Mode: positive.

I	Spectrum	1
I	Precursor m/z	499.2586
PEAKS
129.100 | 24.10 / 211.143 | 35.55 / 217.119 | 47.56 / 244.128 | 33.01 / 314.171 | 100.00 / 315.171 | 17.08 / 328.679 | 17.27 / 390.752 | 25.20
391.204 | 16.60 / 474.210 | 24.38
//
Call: No confident match or formula. Retention 4.2 min.

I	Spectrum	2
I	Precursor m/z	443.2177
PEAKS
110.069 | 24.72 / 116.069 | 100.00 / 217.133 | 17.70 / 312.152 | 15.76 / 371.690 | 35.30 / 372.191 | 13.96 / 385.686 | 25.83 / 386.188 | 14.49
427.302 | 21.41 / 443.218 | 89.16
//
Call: Small ions: 116.069 C5H10NO2+. Retention 4.3 min.

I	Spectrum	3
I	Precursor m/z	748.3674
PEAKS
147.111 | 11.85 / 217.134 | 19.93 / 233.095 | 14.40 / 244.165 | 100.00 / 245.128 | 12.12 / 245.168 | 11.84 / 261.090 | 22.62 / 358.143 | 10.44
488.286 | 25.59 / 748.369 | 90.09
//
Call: Likely CSCCC(NC(=O)C(N)CCC(=O)O)C(=O)N1CCCC1C(=O)NC(Cc1ccccc1)C(=O)N1CCCC1C(=O)NC(CCCCN)C(=O)O or a close isomer (C35H53N7O9S, [M+H]+). Class: Polypeptides. (p = 0.75). Retention 4.3 min.
Fragment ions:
147.111: C6H15N2O2+
748.369: C35H54N7O9S+ (precursor)
Ranked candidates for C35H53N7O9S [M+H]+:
CSCCC(NC(=O)C(N)CCC(=O)O)C(=O)N1CCCC1C(=O)NC(Cc1ccccc1)C(=O)N1CCCC1C(=O)NC(CCCCN)C(=O)O 0.75
something else 0.25

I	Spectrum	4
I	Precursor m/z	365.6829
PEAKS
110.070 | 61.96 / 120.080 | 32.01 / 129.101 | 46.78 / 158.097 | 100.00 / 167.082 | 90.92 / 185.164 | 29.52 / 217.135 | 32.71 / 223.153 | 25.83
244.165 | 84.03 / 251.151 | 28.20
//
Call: No annotation. Retention 4.3 min.

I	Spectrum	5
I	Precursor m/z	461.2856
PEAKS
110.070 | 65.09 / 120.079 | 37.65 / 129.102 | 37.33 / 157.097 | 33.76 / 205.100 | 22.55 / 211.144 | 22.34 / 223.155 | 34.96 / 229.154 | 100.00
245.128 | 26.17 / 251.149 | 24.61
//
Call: Unassigned. Retention 4.5 min.

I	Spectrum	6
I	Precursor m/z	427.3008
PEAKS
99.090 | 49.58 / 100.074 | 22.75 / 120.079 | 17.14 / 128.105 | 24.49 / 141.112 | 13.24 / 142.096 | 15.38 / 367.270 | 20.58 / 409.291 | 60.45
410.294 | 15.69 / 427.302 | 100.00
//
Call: Likely leupeptin, CC(=O)NC(CC(C)C)C(=O)NC(CC(C)C)C(=O)NC(C=O)CCCNC(=N)N or a close isomer (C20H38N6O4, [M+H]+). Class: Carboxylic acids and derivatives. (p = 0.78). Retention 4.6 min.
Fragment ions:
99.090: C5H11N2+
100.074: C5H10NO+
120.079: C8H10N+
128.105: C7H14NO+
141.112: C6H13N4+
142.096: C6H12N3O+
367.270: C19H35N4O3+
409.291: C20H37N6O3+
427.302: C20H39N6O4+ (precursor)
Ranked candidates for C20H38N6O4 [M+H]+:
leupeptin, CC(=O)NC(CC(C)C)C(=O)NC(CC(C)C)C(=O)NC(C=O)CCCNC(=N)N 0.23
Acetyl-leucyl-isoleucyl-argininal, CCC(C)C(NC(=O)C(CC(C)C)NC(C)=O)C(=O)NC(C=O)CCCNC(=N)N 0.03
something else 0.74

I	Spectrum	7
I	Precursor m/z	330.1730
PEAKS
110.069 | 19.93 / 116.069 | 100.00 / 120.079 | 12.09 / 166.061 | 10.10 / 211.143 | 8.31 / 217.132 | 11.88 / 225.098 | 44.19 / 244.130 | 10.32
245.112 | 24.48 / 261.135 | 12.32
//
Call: Small ions: 116.069 C5H10NO2+. Retention 4.7 min.

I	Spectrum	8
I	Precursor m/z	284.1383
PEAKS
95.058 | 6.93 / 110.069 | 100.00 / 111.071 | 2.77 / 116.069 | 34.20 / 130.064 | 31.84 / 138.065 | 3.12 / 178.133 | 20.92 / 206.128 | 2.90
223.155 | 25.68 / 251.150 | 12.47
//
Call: Likely cyclo(L-Trp-L-Pro), O=C1NC(Cc2c[nH]c3ccccc23)C(=O)N2CCCC12 or a close isomer (C16H17N3O2, [M+H]+). Class: Carboxylic acids and derivatives. (p = 0.79). Retention 4.8 min.
Fragment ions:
95.058: C5H7N2+
110.069: C5H8N3+
116.069: C5H10NO2+
130.064: C9H8N+
Ranked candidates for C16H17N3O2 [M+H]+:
cyclo(L-Trp-L-Pro), O=C1NC(Cc2c[nH]c3ccccc23)C(=O)N2CCCC12 0.79
something else 0.21

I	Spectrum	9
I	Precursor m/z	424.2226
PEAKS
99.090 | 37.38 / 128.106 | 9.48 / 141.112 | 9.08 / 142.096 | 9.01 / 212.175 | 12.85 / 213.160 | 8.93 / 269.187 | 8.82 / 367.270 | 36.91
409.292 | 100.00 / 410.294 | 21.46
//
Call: Small ions: 99.090 C5H11N2+. Retention 4.8 min.

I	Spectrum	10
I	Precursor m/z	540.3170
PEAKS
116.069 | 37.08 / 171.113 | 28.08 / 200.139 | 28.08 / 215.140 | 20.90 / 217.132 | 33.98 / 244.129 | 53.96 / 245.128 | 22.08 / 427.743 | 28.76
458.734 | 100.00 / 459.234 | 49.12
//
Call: Small ions: 116.069 C5H10NO2+. Retention 4.8 min.

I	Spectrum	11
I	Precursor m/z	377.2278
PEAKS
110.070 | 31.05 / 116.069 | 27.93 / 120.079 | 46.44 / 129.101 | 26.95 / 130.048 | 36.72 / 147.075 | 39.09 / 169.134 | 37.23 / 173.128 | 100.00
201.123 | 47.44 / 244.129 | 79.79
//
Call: Small ions: 169.134 C9H17N2O+, 116.069 C5H10NO2+. Retention 4.8 min.

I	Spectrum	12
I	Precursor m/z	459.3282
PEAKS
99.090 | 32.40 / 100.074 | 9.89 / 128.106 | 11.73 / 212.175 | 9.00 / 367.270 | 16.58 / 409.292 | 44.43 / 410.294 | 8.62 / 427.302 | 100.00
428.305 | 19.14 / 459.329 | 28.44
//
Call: Losses from the precursor: CH4O to 427.302. Small ions: 99.090 C5H11N2+. Tentative formulas, best first: C21H43N6O5+ (score 0.13, explains 100%). Retention 4.8 min.

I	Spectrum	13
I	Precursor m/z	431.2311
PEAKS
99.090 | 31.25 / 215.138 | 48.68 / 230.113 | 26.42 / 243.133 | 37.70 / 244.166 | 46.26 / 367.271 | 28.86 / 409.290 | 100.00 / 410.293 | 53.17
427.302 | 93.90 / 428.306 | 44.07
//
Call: Small ions: 99.090 C5H11N2+. Retention 5.1 min.

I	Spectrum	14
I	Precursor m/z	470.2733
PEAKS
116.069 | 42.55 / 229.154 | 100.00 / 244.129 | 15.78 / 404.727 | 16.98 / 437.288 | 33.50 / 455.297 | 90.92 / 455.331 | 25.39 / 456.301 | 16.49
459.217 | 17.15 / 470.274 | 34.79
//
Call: Small ions: 116.069 C5H10NO2+. Retention 5.4 min.

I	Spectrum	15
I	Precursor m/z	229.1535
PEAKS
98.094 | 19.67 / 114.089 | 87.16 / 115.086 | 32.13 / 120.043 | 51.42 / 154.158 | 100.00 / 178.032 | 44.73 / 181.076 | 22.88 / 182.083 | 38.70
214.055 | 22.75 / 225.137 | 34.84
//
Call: Composition C11H21N2O3+; not identified further. A better scan would help confirm this. (p = 0.92). Retention 5.5 min.
Fragment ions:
98.094: C6H12N+
114.089: C6H12NO+
115.086: C5H11N2O+
120.043: C7H6NO+
154.158: C10H20N+

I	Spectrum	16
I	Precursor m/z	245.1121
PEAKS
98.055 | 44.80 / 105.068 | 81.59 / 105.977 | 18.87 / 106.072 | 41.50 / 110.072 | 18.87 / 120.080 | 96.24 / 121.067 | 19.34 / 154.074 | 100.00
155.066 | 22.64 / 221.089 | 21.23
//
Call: Tentative composition C10H17N2O5+. This spectrum alone may not be enough to confirm it. Retention 5.6 min.

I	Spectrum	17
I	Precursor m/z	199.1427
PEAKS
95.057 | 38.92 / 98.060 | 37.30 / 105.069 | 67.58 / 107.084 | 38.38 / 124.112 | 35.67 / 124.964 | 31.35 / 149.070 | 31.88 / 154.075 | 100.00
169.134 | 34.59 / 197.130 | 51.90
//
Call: Tentative composition C10H19N2O2+. This spectrum alone may not be enough to confirm it. Retention 5.6 min.

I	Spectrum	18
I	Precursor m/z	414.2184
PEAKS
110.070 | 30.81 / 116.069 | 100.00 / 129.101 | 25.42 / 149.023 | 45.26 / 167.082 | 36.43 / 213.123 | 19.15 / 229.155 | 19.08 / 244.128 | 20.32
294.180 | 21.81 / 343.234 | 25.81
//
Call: Small ions: 116.069 C5H10NO2+. Tentative formulas, best first: C23H32N3O2S+ (score 0.21, explains 96%). Retention 5.7 min.

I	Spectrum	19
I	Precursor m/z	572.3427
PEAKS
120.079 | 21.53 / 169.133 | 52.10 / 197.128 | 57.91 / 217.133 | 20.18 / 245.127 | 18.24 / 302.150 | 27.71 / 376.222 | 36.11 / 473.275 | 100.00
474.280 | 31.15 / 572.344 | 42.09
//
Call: [M+H]+ of C30H45N5O6; a weak lead is CC(C)CC(NC(=O)C(Cc1ccccc1)NC(=O)C1CCCN1C(=O)C1CCCN1C(=O)C(N)C(C)C)C(=O)O or something close to it. Class: Polypeptides. (p = 0.54). Retention 5.7 min.
Fragment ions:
120.079: C8H10N+
169.133: C9H17N2O+
197.128: C10H17N2O2+
217.133: C13H17N2O+
245.127: C14H17N2O2+
473.275: C25H37N4O5+
572.344: C30H46N5O6+ (precursor)
Ranked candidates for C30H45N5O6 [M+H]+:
CC(C)CC(NC(=O)C(Cc1ccccc1)NC(=O)C1CCCN1C(=O)C1CCCN1C(=O)C(N)C(C)C)C(=O)O 0.54
CCC(C)C(NC(=O)C(Cc1ccccc1)NC(=O)C1CCCN1C(=O)C1CCCN1C(=O)C(N)C(C)C)C(=O)O (in silico) 0.05
something else 0.41

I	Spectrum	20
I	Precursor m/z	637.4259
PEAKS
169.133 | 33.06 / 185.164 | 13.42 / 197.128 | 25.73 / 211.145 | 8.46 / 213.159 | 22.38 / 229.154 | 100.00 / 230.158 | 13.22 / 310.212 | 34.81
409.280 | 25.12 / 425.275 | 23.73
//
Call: Likely formula C32H56N6O7 ([M+H]+, ion C32H57N6O7+). (p = 0.84). Retention 5.8 min.
Fragment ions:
169.133: C9H17N2O+
185.164: C10H21N2O+
197.128: C10H17N2O2+
211.145: C16H19+
213.159: C11H21N2O2+
409.280: C21H37N4O4+
425.275: C21H37N4O5+

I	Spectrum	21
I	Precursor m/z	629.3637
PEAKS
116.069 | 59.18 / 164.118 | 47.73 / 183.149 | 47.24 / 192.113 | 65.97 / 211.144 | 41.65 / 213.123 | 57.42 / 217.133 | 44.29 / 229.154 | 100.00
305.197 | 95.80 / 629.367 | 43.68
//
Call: [M+H]+ of C32H48N6O7; a weak lead is CCC(C)C(NC(=O)C1CCCN1C(=O)C(Cc1ccccc1)NC(=O)C1CCCN1C(=O)CN)C(=O)NC(C(=O)O)C(C)C or something close to it. Class: Polypeptides. A better scan would help confirm this. (p = 0.50). Retention 5.8 min.
Fragment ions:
116.069: C5H10NO2+
183.149: C10H19N2O+
217.133: C13H17N2O+
629.367: C32H49N6O7+ (precursor)
Ranked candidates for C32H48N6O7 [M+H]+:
CCC(C)C(NC(=O)C1CCCN1C(=O)C(Cc1ccccc1)NC(=O)C1CCCN1C(=O)CN)C(=O)NC(C(=O)O)C(C)C 0.34
CC(C)CC(NC(=O)C1CCCN1C(=O)C(Cc1ccccc1)NC(=O)C1CCCN1C(=O)CN)C(=O)NC(C(=O)O)C(C)C (in silico) 0.06
something else 0.60

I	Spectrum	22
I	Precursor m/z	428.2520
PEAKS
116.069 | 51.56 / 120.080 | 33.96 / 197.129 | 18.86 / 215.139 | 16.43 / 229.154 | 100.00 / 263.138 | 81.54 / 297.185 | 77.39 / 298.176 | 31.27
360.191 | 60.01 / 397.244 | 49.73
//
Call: Tentative composition C19H34N5O6+. This spectrum alone may not be enough to confirm it. (p = 0.61). Retention 5.9 min.
Fragment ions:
116.069: C5H10NO2+
120.080: C8H10N+
197.129: C15H17+
263.138: C14H19N2O3+

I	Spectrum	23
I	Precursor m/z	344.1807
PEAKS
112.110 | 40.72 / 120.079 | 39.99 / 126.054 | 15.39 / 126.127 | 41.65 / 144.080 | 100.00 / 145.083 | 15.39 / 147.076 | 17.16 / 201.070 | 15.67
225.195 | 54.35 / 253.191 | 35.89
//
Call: Small ions: 144.080 C10H10N+, 126.127 C8H16N+, 112.110 C7H14N+. Tentative formulas, best first: C15H26N3O6+ (score 0.17, explains 85%). Retention 6.0 min.

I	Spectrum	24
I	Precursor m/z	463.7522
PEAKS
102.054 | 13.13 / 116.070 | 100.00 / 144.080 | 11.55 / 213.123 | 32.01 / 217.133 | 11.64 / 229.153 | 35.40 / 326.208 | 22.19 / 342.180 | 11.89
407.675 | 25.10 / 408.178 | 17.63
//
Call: Small ions: 116.070 C5H10NO2+, 102.054 C4H8NO2+. Retention 6.0 min.

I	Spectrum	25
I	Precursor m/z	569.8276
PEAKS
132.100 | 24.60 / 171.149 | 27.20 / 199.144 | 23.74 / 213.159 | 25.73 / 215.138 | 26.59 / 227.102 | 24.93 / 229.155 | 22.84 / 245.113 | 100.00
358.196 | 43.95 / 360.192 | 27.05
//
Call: No annotation. Retention 6.3 min.

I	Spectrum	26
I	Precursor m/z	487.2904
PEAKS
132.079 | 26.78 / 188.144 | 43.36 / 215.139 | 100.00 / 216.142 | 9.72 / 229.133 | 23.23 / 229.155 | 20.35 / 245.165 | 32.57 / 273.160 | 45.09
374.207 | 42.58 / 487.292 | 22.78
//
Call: Likely formula C26H38N4O5 ([M+H]+, ion C26H39N4O5+). (p = 0.76). Retention 6.3 min.
Fragment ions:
132.079: C9H10N+
188.144: C13H18N+
229.133: C14H17N2O+
245.165: C15H21N2O+
273.160: C16H21N2O2+
487.292: C26H39N4O5+ (precursor)

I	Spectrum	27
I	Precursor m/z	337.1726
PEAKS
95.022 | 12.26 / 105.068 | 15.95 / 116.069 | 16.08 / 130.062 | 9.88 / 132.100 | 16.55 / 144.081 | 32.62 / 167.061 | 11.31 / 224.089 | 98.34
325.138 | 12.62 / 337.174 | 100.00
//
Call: Likely formula C15H26N2O5 ([M+Na]+, ion C15H26N2NaO5+). Class: Carboxylic acids and derivatives. This ion alone may not settle the call. (p = 0.84). Retention 6.5 min.
Fragment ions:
116.069: C5H10NO2+
132.100: C6H14NO2+
144.081: C10H10N+
337.174: C15H26N2NaO5+ (precursor)

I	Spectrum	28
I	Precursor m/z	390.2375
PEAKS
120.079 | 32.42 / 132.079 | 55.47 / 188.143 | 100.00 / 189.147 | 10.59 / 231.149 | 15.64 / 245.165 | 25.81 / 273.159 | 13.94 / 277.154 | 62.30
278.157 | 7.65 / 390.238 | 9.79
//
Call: Tentative composition C21H32N3O4+. (p = 0.78). Retention 6.7 min.
Fragment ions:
120.079: C8H10N+
132.079: C9H10N+
188.143: C13H18N+
231.149: C14H19N2O+
245.165: C15H21N2O+
273.159: C16H21N2O2+
390.238: C21H32N3O4+ (precursor)

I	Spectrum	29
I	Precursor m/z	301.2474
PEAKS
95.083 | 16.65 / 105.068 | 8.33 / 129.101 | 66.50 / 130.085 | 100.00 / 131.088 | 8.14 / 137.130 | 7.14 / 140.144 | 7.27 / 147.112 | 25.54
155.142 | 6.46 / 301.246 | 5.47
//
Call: [M+H]+ of C16H32N2O3, probably Lys-C10:0, CCCCCCCCCC(=O)NC(CCCCN)C(=O)O. Class: Carboxylic acids and derivatives. (p = 0.73). Retention 6.8 min.
Fragment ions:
95.083: C7H11+
105.068: C8H9+
129.101: C6H13N2O+
130.085: C6H12NO2+ (piece *C(CCCCN)C(=O)O)
137.130: C10H17+
147.112: C6H15N2O2+ (piece *NC(CCCCN)C(=O)O)
155.142: C10H19O+ (piece *C(=O)CCCCCCCCC)
301.246: C16H33N2O3+ (precursor)
Ranked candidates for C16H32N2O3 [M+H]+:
Lys-C10:0, CCCCCCCCCC(=O)NC(CCCCN)C(=O)O 0.73
something else 0.27

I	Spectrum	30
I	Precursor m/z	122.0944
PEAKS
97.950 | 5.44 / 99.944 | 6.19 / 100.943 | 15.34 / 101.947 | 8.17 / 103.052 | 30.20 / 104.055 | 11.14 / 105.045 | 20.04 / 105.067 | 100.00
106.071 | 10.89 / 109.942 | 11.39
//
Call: Tentative composition C8H12N+. Possibly formed in the source. (p = 0.61). Retention 6.9 min.
Fragment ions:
105.067: C8H9+

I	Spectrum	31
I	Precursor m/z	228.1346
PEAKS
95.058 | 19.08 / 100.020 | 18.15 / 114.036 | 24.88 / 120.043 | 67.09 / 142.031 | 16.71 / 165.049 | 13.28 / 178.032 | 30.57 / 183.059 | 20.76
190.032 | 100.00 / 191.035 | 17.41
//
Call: Composition C13H19NNaO+; not identified further. This ion alone may not settle the call. Some main peaks are unassigned, so the spectrum may be mixed. Retention 7.0 min.

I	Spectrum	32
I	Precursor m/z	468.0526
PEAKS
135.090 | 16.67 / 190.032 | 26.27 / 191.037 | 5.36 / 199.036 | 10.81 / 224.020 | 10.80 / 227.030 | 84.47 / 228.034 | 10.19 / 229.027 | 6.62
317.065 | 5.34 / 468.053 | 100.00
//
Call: Tentative formulas, best first: C18H18N3O8S2+ (score 0.23, explains 97%). Retention 7.1 min.

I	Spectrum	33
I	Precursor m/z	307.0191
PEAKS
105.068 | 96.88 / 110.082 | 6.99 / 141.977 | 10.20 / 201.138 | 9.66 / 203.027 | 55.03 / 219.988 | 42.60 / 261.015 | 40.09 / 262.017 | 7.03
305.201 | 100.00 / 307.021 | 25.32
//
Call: Composition C13H11N2O3S2+; not identified further. Retention 7.1 min.

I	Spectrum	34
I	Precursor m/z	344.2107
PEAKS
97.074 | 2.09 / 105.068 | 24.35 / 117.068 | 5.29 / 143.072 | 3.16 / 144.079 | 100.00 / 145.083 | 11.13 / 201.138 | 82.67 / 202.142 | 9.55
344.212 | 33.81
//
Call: [M]+ of C23H26N3; best candidate, uncertain: Cc1c(C)[n+](CCc2c[nH]c3ccccc23)cn1CCc1ccccc1. Class: Indoles and derivatives. (p = 0.56). Retention 7.1 min.
Fragment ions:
105.068: C8H9+
117.068: C9H9+
144.079: C10H10N+
201.138: C13H17N2+
344.212: C23H26N3+ (precursor)
Ranked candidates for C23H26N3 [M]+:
Cc1c(C)[n+](CCc2c[nH]c3ccccc23)cn1CCc1ccccc1 0.56
something else 0.44

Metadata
Organism or sample type: Xenorhabdus
Instrument: impact
Preparation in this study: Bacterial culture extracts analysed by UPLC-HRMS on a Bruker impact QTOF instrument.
Study design: UPLC-HRMS screen of 30 entomopathogenic bacterial strains of the genera Xenorhabdus and Photorhabdus. Culture extracts of each strain were measured alongside blanks and medium controls to compare their metabolite profiles.
Dataset: Xenorhabdus Photorhabdus GoetheUni
